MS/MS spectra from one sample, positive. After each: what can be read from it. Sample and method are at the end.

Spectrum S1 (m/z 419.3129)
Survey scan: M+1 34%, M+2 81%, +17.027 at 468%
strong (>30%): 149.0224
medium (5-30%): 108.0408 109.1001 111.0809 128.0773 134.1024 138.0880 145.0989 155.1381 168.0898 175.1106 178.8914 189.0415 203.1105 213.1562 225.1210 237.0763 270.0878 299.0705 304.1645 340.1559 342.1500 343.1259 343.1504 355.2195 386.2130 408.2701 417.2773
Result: Tentative composition C26H43O4+. tR 16.8 min. Collision energy 31.

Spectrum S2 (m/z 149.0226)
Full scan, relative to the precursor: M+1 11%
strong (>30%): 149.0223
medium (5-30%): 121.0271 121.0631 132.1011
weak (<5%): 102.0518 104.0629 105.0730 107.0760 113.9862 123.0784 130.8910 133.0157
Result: The ion is C8H5O3+. A better scan would help confirm this. tR 16.7 min. Collision energy 9.

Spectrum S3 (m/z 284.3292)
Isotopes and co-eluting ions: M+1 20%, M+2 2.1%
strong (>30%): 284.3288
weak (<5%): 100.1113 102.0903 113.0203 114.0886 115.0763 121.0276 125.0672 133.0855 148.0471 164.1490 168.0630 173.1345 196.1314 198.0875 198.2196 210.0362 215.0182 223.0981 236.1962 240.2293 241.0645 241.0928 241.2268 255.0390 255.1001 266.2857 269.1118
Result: Fragments with one fitting formula: 100.1113 C6H14N+. No formula scored well. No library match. tR 16.7 min. Collision energy 20.

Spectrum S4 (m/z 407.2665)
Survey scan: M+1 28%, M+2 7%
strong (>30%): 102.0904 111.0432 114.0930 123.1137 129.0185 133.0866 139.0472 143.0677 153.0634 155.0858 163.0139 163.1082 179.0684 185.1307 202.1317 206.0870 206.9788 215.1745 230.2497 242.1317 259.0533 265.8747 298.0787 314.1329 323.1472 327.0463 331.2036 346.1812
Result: Fragments with one fitting formula: 111.0432 C6H7O2+, 102.0904 C5H12NO+. No formula scored well. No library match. tR 16.7 min. Collision energy 30.

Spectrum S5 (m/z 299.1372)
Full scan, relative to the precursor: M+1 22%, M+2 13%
strong (>30%): 225.0999 [C14H13N2O+] 241.1314 [C15H17N2O+] 271.1422 [C16H19N2O2+] 299.1370 [precursor]
medium (5-30%): 120.0797 [C8H10N+] 121.0859 [C5H13O3+] 128.0677 155.0688 [C8H11O3+] 183.0919 197.1053 [C13H13N2+] 199.0848 [C12H11N2O+] 210.1111 [C11H16NO3+] 211.0870 211.1233 212.1298 [C14H16N2+•] 214.1092 [C13H14N2O+•] 226.1089 [C14H14N2O+•] 239.1147 240.1236 [C15H16N2O+•] 252.1567 253.1624 257.1224 267.1779 271.0800 272.1459 282.2758 283.1076 283.1793
Result: Tentative composition C17H19N2O3+. Confidence 0.65. tR 16.6 min. Collision energy 21.

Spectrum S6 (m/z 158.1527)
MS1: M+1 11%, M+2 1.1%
strong (>30%): 158.1523 [precursor]
medium (5-30%): 102.0905 [C5H12NO+]
weak (<5%): 100.0735 100.9294 102.8942 103.0886 114.9792 115.0537 116.0610 123.1135 127.0237 129.0695 131.0504 131.0675 139.0595
Result: Ion C9H20NO+, likely [M+H]+ of C9H19NO; structure open. A better scan would help confirm this. Confidence 0.90. tR 16.8 min. Collision energy 10.

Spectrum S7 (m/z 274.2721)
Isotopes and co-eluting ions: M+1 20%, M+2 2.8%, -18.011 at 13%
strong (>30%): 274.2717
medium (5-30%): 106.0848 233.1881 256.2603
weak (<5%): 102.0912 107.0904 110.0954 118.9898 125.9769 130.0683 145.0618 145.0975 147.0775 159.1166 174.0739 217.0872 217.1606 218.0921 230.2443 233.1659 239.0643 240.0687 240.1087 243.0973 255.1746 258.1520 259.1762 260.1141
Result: Tentative composition C16H36NO2+. tR 16.6 min. Collision energy 19.

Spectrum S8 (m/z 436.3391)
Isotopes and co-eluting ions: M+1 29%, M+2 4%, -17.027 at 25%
strong (>30%): 149.0222 [C8H5O3+]
medium (5-30%): 113.0568 121.0989 150.0246 185.1039 209.1276
weak (<5%): 121.0357 190.8443 204.1420 210.1798 218.0757 307.1295
Result: The ion is C26H46NO4+. A better scan would help confirm this. Confidence 0.91. tR 16.5 min. Collision energy 32.

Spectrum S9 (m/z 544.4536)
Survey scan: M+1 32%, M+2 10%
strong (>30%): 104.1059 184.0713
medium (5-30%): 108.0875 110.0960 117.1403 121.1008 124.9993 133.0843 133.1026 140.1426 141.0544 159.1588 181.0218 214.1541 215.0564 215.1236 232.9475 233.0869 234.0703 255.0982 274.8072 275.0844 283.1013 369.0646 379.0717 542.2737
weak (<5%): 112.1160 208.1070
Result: Fragments with one fitting formula: 159.1588 C7H19N4+, 140.1426 C9H18N+, 110.0960 C7H12N+, 104.1059 C5H14NO+. Often a marker: 104.1059 (choline); isomers are possible. No formula scored well. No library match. tR 16.7 min. Collision energy 41.

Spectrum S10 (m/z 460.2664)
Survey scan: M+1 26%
strong (>30%): 107.0846 [C8H11+] 119.0846 [C9H11+] 120.0877 135.0788 [C9H11O+]
medium (5-30%): 129.0541 [C6H9O3+] 137.0627 155.1043 255.0954 272.0611 429.0911 458.3535
weak (<5%): 141.0474 242.8409
Result: The ion is C26H38NO6+. A better scan would help confirm this. Confidence 0.93. tR 16.6 min. Collision energy 34.

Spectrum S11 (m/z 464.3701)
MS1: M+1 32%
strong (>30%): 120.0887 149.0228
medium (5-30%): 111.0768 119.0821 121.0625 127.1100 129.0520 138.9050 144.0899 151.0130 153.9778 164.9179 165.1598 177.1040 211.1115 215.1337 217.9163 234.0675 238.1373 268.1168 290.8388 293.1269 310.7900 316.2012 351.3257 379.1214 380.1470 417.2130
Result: Tentative composition C28H50NO4+. A better scan would help confirm this. Some main peaks are unassigned, so the spectrum may be mixed. tR 16.5 min. Collision energy 35.

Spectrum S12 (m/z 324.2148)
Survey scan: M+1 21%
strong (>30%): 149.0220 [C8H5O3+]
medium (5-30%): 102.0901 [C5H12NO+] 110.0589 [C6H8NO+] 113.0592 [C6H9O2+] 119.0820 148.9332 150.0236 154.0944 161.1222 164.9262 167.0780 167.9951 173.1301 [C13H17+] 178.0865 184.2036 [C12H26N+] 187.1072 189.0400 202.1070 211.1121 221.1515 [C14H21O2+] 224.1605 233.1621 238.1187 [C13H18O4+•] 263.1616 [C16H23O3+] 266.0905 292.0723 296.1250 305.2221
Result: Tentative composition C18H30NO4+. Class: Benzene and substituted derivatives. Confidence 0.79. tR 16.7 min. Collision energy 23.

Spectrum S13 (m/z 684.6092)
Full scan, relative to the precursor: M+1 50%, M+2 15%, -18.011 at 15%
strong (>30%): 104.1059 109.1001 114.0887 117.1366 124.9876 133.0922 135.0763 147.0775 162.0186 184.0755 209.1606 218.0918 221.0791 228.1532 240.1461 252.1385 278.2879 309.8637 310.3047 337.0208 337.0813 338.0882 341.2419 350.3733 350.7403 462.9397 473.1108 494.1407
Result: Fragments with one fitting formula: 109.1001 C8H13+, 104.1059 C5H14NO+. Often a marker: 104.1059 (choline); isomers are possible. No formula scored well. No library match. tR 16.6 min. Collision energy 52.3.

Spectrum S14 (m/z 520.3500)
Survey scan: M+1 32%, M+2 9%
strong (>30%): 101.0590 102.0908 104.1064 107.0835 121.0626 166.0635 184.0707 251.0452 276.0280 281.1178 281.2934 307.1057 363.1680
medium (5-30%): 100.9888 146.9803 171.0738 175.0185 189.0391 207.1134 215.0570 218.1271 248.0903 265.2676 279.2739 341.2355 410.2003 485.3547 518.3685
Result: Fragments with one fitting formula: 104.1064 C5H14NO+, 102.0908 C5H12NO+, 101.0590 C5H9O2+. Often a marker: 104.1064 (choline); isomers are possible. No formula scored well. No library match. tR 16.6 min. Collision energy 39.

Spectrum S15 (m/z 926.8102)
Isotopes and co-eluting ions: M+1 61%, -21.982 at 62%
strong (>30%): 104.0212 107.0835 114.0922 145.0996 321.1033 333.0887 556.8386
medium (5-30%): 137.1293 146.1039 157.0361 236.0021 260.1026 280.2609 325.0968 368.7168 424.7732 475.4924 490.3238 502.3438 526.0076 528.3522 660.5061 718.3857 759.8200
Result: Tentative composition C59H108NO6+. Some main peaks are unassigned, so the spectrum may be mixed. tR 16.6 min. Collision energy 72.

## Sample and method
Source: Homo sapiens
MS platform: Agilent 6550 QTOF
Method: RPLC positive mode
Material: follicular fluid
This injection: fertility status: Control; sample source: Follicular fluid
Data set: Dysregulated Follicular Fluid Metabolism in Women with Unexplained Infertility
